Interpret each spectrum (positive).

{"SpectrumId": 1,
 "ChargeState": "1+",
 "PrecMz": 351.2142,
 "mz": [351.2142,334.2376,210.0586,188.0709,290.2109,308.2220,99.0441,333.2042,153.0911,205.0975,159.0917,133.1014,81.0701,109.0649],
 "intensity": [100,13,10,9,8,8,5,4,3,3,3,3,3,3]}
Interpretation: Ion C18H32NaO5+, likely [M+Na]+ of C18H32O5; structure open. A better scan would help confirm this. Elutes at 3.5 min.
Peaks:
81.0701 = C6H9+
99.0441 = C5H7O2+
109.0649 = C7H9O+
133.1014 = C10H13+
153.0911 = C9H13O2+
333.2042 = C18H30NaO4+ loss of H2O
351.2142 = C18H32NaO5+ (precursor)

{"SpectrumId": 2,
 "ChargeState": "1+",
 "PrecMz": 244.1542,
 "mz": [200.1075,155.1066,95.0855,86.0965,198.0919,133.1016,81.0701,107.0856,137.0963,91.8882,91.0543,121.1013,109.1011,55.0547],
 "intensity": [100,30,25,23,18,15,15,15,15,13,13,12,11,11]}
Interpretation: Ion formula C12H22NO4+; adduct and structure open. Elutes at 3.4 min.
Peaks:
55.0547 = C4H7+
81.0701 = C6H9+
91.0543 = C7H7+
95.0855 = C7H11+
107.0856 = C8H11+
109.1011 = C8H13+
121.1013 = C9H13+
133.1016 = C10H13+
137.0963 = C9H13O+
155.1066 = C9H15O2+ loss of C3H7NO2

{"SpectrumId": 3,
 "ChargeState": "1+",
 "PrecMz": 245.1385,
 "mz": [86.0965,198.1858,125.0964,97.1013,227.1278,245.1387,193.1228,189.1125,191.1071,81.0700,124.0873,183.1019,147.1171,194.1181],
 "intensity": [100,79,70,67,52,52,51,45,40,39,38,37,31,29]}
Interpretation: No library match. No confident formula. Mass differences fit H2O to 227.1278, 3 H2O to 191.1071. Small ions: 125.0964 C8H13O+, 124.0873 C6H10N3+, 97.1013 C7H13+, 86.0965 C5H12N+, 81.0700 C6H9+. Elutes at 2.9 min.

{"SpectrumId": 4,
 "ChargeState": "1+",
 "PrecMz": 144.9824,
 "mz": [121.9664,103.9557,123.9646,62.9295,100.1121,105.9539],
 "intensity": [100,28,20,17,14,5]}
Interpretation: Likely inorganic or metal-containing ion. Elutes at 4.3 min.

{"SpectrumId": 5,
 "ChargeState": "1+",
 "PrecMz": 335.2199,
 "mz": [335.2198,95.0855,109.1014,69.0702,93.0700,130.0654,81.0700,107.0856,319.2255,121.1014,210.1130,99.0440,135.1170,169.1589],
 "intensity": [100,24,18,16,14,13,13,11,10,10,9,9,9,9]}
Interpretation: Ion C18H32NaO4+, likely [M+Na]+ of C18H32O4; structure open. Another ion of the same compound would help confirm this. Elutes at 4.2 min.
Peaks:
69.0702 = C5H9+
81.0700 = C6H9+
93.0700 = C7H9+
95.0855 = C7H11+
99.0440 = C5H7O2+
107.0856 = C8H11+
109.1014 = C8H13+
121.1014 = C9H13+
135.1170 = C10H15+
169.1589 = C11H21O+
335.2198 = C18H32NaO4+ (precursor)

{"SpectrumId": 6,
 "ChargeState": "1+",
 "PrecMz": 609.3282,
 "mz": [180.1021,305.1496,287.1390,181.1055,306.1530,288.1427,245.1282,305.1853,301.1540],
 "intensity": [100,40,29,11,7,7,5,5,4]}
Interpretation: Tentative composition C33H45N4O7+. Likely class: Tetrapyrroles and derivatives. Elutes at 4.0 min.
Peaks:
180.1021 = C10H14NO2+
245.1282 = C14H17N2O2+
287.1390 = C16H19N2O3+
305.1496 = C16H21N2O4+
305.1853 = C17H25N2O3+

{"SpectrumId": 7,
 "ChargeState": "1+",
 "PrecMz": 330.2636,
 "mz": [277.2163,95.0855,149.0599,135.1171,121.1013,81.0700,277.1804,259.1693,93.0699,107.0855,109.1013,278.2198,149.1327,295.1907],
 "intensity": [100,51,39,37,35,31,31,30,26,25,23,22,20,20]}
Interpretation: Ion C18H36NO4+, likely [M+NH4]+ of C18H32O4; structure open. Elutes at 4.2 min.
Peaks:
81.0700 = C6H9+
93.0699 = C7H9+
95.0855 = C7H11+
107.0855 = C8H11+
109.1013 = C8H13+
121.1013 = C9H13+
135.1171 = C10H15+
149.0599 = C9H9O2+
149.1327 = C11H17+
277.2163 = C18H29O2+ loss of 2 H2O + NH3

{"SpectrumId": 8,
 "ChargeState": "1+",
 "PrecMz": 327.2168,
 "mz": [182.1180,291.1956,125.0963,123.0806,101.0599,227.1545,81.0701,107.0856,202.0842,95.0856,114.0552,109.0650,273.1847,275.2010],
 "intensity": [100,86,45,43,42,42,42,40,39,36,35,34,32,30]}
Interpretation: Ion C18H31O5+, likely [M+H]+ of C18H30O5; structure open. A better scan would help confirm this. Elutes at 3.3 min.
Peaks:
81.0701 = C6H9+
95.0856 = C7H11+
101.0599 = C5H9O2+
107.0856 = C8H11+
109.0650 = C7H9O+
123.0806 = C8H11O+
125.0963 = C8H13O+
273.1847 = C18H25O2+ loss of 3 H2O
291.1956 = C18H27O3+ loss of 2 H2O

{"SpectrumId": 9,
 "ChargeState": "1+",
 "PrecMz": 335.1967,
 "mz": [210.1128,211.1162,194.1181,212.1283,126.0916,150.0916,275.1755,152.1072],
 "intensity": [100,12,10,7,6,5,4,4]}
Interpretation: Ion C18H27N2O4+, likely [M+H]+ of C18H26N2O4; structure open. A better scan would help confirm this. Elutes at 3.4 min.
Peaks:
126.0916 = C7H12NO+
150.0916 = C9H12NO+
152.1072 = C9H14NO+
194.1181 = C11H16NO2+
210.1128 = C11H16NO3+
212.1283 = C11H18NO3+
275.1755 = C16H23N2O2+ loss of C2H4O2

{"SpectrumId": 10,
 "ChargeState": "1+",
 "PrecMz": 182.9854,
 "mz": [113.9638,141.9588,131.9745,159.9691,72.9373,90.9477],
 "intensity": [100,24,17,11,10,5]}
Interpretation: Likely inorganic or metal-containing ion. Elutes at 4.2 min.

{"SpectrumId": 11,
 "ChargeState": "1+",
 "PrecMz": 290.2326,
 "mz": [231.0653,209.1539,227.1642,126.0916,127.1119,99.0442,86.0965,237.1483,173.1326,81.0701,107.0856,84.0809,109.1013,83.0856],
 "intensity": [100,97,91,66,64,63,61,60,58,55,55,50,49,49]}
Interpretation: Tentative composition C15H32NO4+. Elutes at 2.9 min.
Peaks:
81.0701 = C6H9+
83.0856 = C6H11+
99.0442 = C5H7O2+
107.0856 = C8H11+
109.1013 = C8H13+
127.1119 = C8H15O+
173.1326 = C13H17+
209.1539 = C13H21O2+ loss of C2H11NO2
227.1642 = C13H23O3+ loss of C2H9NO

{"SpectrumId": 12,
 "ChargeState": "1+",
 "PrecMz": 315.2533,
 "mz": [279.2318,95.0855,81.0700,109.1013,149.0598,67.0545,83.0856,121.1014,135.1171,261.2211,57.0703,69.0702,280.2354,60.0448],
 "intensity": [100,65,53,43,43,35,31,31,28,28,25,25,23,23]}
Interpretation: Ion C18H35O4+, likely [M+H]+ of C18H34O4; structure open. Elutes at 4.5 min.
Structure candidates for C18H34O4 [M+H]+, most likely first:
0.10 18-hydroxy-(9,10)-epoxy-octadecanoate, O=C(O)CCCCCCCC1OC1CCCCCCCCO
0.90 not listed
Peaks:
57.0703 = C4H9+
67.0545 = C5H7+
69.0702 = C5H9+
81.0700 = C6H9+
83.0856 = C6H11+
95.0855 = C7H11+
109.1013 = C8H13+
121.1014 = C9H13+
135.1171 = C10H15+
261.2211 = C18H29O+ loss of 3 H2O
279.2318 = C18H31O2+ loss of 2 H2O

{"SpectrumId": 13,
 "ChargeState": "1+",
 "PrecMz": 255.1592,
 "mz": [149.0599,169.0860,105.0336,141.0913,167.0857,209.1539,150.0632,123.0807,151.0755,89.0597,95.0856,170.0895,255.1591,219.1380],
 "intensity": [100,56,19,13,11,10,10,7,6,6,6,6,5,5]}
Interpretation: Ion C14H23O4+, likely [M+H]+ of C14H22O4; structure open. Elutes at 3.3 min.
Peaks:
95.0856 = C7H11+
105.0336 = C7H5O+
123.0807 = C8H11O+
141.0913 = C8H13O2+
151.0755 = C9H11O2+
167.0857 = C13H11+ loss of CH12O4
169.0860 = C9H13O3+ loss of C5H10O
209.1539 = C13H21O2+ loss of CH2O2
219.1380 = C14H19O2+ loss of 2 H2O
255.1591 = C14H23O4+ (precursor)

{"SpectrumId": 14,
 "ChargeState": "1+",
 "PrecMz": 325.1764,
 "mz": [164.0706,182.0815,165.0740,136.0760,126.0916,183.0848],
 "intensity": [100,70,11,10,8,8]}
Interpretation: Tentative composition C16H25N2O5+. This spectrum alone may not be enough to confirm it. Elutes at 2.7 min.
Peaks:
126.0916 = C7H12NO+
136.0760 = C8H10NO+
164.0706 = C9H10NO2+
182.0815 = C9H12NO3+

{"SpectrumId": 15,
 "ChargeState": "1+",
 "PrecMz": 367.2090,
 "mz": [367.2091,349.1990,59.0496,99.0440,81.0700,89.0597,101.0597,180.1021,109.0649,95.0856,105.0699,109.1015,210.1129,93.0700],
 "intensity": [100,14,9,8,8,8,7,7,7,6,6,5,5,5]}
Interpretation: Tentative composition C18H32NaO6+. Elutes at 3.7 min.
Peaks:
59.0496 = C3H7O+
81.0700 = C6H9+
89.0597 = C4H9O2+
93.0700 = C7H9+
95.0856 = C7H11+
99.0440 = C5H7O2+
101.0597 = C5H9O2+
105.0699 = C8H9+
109.0649 = C7H9O+
109.1015 = C8H13+
349.1990 = C18H30NaO5+ loss of H2O
367.2091 = C18H32NaO6+ (precursor)

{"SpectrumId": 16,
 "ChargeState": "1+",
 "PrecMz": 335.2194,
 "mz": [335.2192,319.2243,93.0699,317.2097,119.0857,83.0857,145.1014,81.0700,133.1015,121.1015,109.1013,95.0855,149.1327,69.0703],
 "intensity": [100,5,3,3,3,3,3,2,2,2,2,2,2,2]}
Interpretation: Ion formula C18H32NaO4+; adduct and structure open. Another ion of the same compound would help confirm this. Elutes at 4.5 min.
Peaks:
69.0703 = C5H9+
81.0700 = C6H9+
83.0857 = C6H11+
93.0699 = C7H9+
95.0855 = C7H11+
109.1013 = C8H13+
119.0857 = C9H11+
121.1015 = C9H13+
133.1015 = C10H13+
145.1014 = C11H13+
149.1327 = C11H17+
317.2097 = C18H30NaO3+ loss of H2O
335.2192 = C18H32NaO4+ (precursor)

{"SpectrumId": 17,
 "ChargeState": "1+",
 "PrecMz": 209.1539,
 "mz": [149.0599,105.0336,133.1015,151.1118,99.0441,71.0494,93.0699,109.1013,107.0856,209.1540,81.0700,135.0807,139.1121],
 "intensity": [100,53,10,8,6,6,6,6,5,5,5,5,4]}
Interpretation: Ion C13H21O2+, likely [M+H]+ of C13H20O2; structure open. Much of the strong signal is not assigned to this ion. Elutes at 3.5 min.

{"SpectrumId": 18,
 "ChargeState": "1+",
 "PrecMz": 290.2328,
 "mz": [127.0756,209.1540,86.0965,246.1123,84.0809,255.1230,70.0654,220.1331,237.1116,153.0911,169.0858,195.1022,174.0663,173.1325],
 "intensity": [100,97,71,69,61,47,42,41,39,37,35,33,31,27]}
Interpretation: Tentative composition C15H32NO4+. Elutes at 2.5 min.
Peaks:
127.0756 = C7H11O2+
153.0911 = C9H13O2+
173.1325 = C13H17+
209.1540 = C13H21O2+ loss of C2H11NO2

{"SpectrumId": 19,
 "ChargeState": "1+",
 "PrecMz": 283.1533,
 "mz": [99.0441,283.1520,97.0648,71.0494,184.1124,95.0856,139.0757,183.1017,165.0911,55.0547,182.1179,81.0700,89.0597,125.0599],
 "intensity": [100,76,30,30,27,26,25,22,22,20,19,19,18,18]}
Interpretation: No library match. Candidate ion formulas, none certain: C15H23O5+ (90% of fragment height). Small ions: 165.0911 C10H13O2+, 139.0757 C8H11O2+, 125.0599 C7H9O2+, 99.0441 C5H7O2+, 97.0648 C6H9O+, 95.0856 C7H11+, 89.0597 C4H9O2+, 81.0700 C6H9+, 71.0494 C4H7O+, 55.0547 C4H7+. Elutes at 3.0 min.

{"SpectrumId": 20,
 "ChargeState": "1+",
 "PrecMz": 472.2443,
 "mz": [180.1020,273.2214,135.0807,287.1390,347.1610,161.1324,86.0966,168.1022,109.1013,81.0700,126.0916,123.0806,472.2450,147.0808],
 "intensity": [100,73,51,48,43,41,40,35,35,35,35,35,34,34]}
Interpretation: Ion C25H34N3O6+, likely [M+H]+ of C25H33N3O6; structure open. A better scan would help confirm this. Elutes at 3.6 min.
Peaks:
81.0700 = C6H9+
86.0966 = C5H12N+
109.1013 = C8H13+
123.0806 = C8H11O+
126.0916 = C7H12NO+
135.0807 = C9H11O+
147.0808 = C10H11O+
161.1324 = C12H17+
168.1022 = C9H14NO2+
180.1020 = C10H14NO2+
273.2214 = C19H29O+
287.1390 = C16H19N2O3+
347.1610 = C18H23N2O5+
472.2450 = C25H34N3O6+ (precursor)

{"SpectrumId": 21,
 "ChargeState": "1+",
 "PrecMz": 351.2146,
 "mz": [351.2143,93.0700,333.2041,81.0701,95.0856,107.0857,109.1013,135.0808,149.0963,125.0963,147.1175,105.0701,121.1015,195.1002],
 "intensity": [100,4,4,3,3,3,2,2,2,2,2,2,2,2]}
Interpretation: Tentative composition C18H32NaO5+. Another ion of the same compound would help confirm this. Elutes at 4.0 min.
Peaks:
81.0701 = C6H9+
93.0700 = C7H9+
95.0856 = C7H11+
105.0701 = C8H9+
107.0857 = C8H11+
109.1013 = C8H13+
121.1015 = C9H13+
125.0963 = C8H13O+
135.0808 = C9H11O+
147.1175 = C11H15+
149.0963 = C10H13O+
195.1002 = C9H16NaO3+
333.2041 = C18H30NaO4+ loss of H2O
351.2143 = C18H32NaO5+ (precursor)

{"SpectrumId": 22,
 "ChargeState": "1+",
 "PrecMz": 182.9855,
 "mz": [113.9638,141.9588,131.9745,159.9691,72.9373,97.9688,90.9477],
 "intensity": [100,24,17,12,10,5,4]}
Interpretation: Likely inorganic or metal-containing ion. Elutes at 4.4 min.

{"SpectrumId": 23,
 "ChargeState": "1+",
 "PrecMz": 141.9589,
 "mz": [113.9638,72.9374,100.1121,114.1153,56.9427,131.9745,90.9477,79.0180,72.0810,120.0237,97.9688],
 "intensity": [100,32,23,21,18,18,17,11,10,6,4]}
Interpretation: Likely inorganic or metal-containing ion. Elutes at 4.5 min.

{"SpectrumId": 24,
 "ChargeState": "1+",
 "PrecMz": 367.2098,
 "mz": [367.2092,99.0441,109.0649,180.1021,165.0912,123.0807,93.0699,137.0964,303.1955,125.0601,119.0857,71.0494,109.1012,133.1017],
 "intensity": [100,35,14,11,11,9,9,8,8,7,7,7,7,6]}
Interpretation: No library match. No confident formula. Small ions: 165.0912 C10H13O2+, 137.0964 C9H13O+, 133.1017 C10H13+, 125.0601 C7H9O2+, 123.0807 C8H11O+, 119.0857 C9H11+, 109.1012 C8H13+, 109.0649 C7H9O+, 99.0441 C5H7O2+, 93.0699 C7H9+, 71.0494 C4H7O+. Elutes at 3.5 min.

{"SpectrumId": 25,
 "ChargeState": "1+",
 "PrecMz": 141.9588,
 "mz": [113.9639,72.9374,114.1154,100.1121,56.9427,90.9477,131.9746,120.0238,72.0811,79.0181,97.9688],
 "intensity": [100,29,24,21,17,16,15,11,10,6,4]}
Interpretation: Likely inorganic or metal-containing ion. Elutes at 4.1 min.

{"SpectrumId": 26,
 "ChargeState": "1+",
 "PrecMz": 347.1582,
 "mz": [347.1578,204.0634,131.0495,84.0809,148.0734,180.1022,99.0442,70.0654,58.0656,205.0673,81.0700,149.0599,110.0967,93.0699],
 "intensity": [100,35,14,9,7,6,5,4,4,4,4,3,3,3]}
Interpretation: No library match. Candidate ion formulas, none certain: C16H24N2NaO5+ (96% of fragment height). Small ions: 110.0967 C7H12N+, 99.0442 C5H7O2+, 93.0699 C7H9+, 84.0809 C5H10N+, 81.0700 C6H9+, 70.0654 C4H8N+, 58.0656 C3H8N+. Elutes at 2.9 min.

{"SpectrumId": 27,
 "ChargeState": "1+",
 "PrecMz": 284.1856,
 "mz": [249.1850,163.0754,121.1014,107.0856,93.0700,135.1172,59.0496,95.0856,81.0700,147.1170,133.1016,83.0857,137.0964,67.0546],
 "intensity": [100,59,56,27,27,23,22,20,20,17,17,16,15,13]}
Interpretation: Ion C15H26NO4+, likely [M+NH4]+ of C15H22O4; structure open. Elutes at 3.9 min.
Peaks:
59.0496 = C3H7O+
67.0546 = C5H7+
81.0700 = C6H9+
83.0857 = C6H11+
93.0700 = C7H9+
95.0856 = C7H11+
107.0856 = C8H11+
121.1014 = C9H13+
133.1016 = C10H13+
135.1172 = C10H15+
137.0964 = C9H13O+
147.1170 = C11H15+

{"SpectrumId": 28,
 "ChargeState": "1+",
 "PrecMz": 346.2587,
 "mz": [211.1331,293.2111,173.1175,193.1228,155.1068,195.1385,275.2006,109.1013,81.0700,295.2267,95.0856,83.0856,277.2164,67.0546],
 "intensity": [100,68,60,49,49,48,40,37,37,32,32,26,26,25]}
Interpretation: Ion C18H36NO5+, likely [M+NH4]+ of C18H32O5; structure open. Elutes at 4.1 min.
Peaks:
67.0546 = C5H7+
81.0700 = C6H9+
83.0856 = C6H11+
95.0856 = C7H11+
109.1013 = C8H13+
155.1068 = C9H15O2+
173.1175 = C9H17O3+
275.2006 = C18H27O2+ loss of H9NO3
293.2111 = C18H29O3+ loss of 2 H2O + NH3

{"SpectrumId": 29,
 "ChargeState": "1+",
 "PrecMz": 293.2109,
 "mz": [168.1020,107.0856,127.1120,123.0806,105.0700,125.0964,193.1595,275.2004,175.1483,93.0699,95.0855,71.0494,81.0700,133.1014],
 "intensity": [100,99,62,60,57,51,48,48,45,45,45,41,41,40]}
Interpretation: Ion formula C18H29O3+; adduct and structure open. Elutes at 3.5 min.
Peaks:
71.0494 = C4H7O+
81.0700 = C6H9+
93.0699 = C7H9+
95.0855 = C7H11+
105.0700 = C8H9+
107.0856 = C8H11+
123.0806 = C8H11O+
125.0964 = C8H13O+
127.1120 = C8H15O+
133.1014 = C10H13+
175.1483 = C13H19+
193.1595 = C13H21O+
275.2004 = C18H27O2+ loss of H2O

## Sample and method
Source: Homo sapiens
Acquired on: Q Exactive
Study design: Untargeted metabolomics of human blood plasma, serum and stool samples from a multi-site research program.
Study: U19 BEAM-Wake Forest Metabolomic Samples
